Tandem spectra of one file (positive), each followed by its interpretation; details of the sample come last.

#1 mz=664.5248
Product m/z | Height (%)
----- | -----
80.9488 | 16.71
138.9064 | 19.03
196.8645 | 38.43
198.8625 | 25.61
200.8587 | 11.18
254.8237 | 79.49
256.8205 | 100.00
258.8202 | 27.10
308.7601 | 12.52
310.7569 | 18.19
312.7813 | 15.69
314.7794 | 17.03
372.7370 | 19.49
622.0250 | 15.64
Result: Likely inorganic or metal-containing ion. It comes off at 0.3 min.

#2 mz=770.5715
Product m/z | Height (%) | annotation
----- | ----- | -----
123.1179 | 5.85 | 
164.0131 | 6.74 | 
184.0762 | 17.61 | C12H10NO+
195.0036 | 100.00 | 
196.0069 | 5.91 | 
575.5071 | 29.66 | 
597.4844 | 13.92 | C32H70O7P+ (C11H11NO lost)
598.4938 | 6.68 | C35H69NO4P+ (C8H12O4 lost)
604.5432 | 6.24 | 
626.5257 | 6.96 | C37H73NO4P+ (C6H8O4 lost)
629.5484 | 71.88 | C41H73O4+ (C2H8NO4P lost)
630.5515 | 21.37 | 
631.5674 | 8.23 | C41H75O4+ (C2H6NO4P lost)
767.5463 | 6.24 | 
Result: The ion is C43H81NO8P+. Likely class: Glycerophospholipids. It comes off at 8.7 min.

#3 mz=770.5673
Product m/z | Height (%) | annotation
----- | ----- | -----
109.1047 | 5.44 | 
164.0063 | 5.52 | 
176.9929 | 6.13 | 
184.0744 | 16.75 | 
195.0036 | 100.00 | 
293.2833 | 8.57 | C20H37O+
575.4906 | 10.13 | 
597.4866 | 11.70 | C32H70O7P+ (C11H11NO lost)
598.4786 | 4.92 | C31H69NO7P+ (C12H12O lost)
601.5203 | 35.06 | C39H69O4+ (C4H12NO4P lost)
602.5199 | 7.18 | 
629.5534 | 70.65 | C41H73O4+ (C2H8NO4P lost)
630.5507 | 33.67 | 
631.5558 | 12.61 | 
Result: The ion is C43H81NO8P+. Likely class: Glycerophospholipids. It comes off at 9.3 min.

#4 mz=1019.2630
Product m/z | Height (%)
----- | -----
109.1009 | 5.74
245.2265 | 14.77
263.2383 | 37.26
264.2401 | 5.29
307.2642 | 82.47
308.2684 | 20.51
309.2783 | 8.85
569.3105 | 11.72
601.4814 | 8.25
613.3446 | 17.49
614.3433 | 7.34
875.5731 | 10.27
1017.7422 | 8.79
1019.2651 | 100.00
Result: No formula scored well. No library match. It comes off at 10.9 min.

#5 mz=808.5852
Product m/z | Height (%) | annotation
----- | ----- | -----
109.1034 | 9.63 | 
146.9820 | 64.45 | C2H5NaO4P+
263.2353 | 16.02 | 
307.2638 | 56.25 | 
308.2661 | 16.86 | 
309.2713 | 10.33 | 
603.5320 | 20.48 | 
604.5364 | 8.98 | 
625.5159 | 32.18 | 
626.5230 | 18.35 | 
749.5065 | 57.62 | C41H75NaO8P+ (C3H9N lost)
750.5165 | 27.98 | C41H76NaO8P+•
805.2458 | 8.85 | 
808.5817 | 100.00 | precursor
Result: The ion is C44H84NNaO8P+. Likely class: Glycerophospholipids. It comes off at 11.5 min.

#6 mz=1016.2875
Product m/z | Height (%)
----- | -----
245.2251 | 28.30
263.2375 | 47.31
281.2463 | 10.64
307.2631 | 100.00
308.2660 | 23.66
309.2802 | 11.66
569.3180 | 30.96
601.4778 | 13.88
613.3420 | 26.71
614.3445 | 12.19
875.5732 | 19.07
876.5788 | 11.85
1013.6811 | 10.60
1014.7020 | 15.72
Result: No formula scored well. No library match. It comes off at 11.6 min.

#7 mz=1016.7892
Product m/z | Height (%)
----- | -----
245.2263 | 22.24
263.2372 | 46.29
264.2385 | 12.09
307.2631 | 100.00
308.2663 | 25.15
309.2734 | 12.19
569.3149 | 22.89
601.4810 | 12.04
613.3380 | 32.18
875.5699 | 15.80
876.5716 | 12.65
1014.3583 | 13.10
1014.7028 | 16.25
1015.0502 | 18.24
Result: No formula scored well. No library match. It comes off at 11.6 min.

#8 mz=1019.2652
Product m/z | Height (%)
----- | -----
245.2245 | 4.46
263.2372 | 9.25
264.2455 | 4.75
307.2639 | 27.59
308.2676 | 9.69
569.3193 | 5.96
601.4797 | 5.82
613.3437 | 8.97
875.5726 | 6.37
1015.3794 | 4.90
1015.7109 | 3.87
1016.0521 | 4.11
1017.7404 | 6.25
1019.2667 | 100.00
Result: No formula scored well. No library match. It comes off at 11.9 min.

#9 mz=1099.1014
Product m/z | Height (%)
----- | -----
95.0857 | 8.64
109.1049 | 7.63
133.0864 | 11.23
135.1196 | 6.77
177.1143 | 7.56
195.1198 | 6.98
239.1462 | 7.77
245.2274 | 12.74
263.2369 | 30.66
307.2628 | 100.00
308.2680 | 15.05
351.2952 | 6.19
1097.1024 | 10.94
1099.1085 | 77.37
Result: No formula scored well. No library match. It comes off at 12.6 min.

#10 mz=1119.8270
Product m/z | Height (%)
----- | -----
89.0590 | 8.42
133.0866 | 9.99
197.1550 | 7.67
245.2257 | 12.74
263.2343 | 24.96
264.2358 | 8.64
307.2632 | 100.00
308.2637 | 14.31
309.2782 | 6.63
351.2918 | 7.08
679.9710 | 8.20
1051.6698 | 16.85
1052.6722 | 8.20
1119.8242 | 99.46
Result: No formula scored well. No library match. It comes off at 12.9 min.

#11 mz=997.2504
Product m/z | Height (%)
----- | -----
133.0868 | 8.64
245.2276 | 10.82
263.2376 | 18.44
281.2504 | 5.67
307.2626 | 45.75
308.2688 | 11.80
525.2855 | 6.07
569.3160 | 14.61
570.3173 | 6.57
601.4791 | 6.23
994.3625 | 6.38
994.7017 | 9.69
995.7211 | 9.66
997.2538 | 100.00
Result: No formula scored well. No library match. It comes off at 13.0 min.

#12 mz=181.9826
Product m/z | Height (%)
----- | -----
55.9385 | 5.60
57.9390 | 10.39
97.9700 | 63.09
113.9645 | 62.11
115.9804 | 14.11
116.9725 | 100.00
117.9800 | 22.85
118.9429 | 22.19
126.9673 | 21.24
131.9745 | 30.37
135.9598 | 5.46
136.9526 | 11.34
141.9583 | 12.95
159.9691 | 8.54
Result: Likely inorganic or metal-containing ion. It comes off at 13.3 min.

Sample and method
Source given for the study: food metagenome
MS platform: maXis
Extract: ethanol-water
Material: food
Method: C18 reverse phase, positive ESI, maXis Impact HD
Project: GFOP - Food - Plate1-26;28
Tags: Food, Global FoodOmics, GFOP, Beverage
Accession: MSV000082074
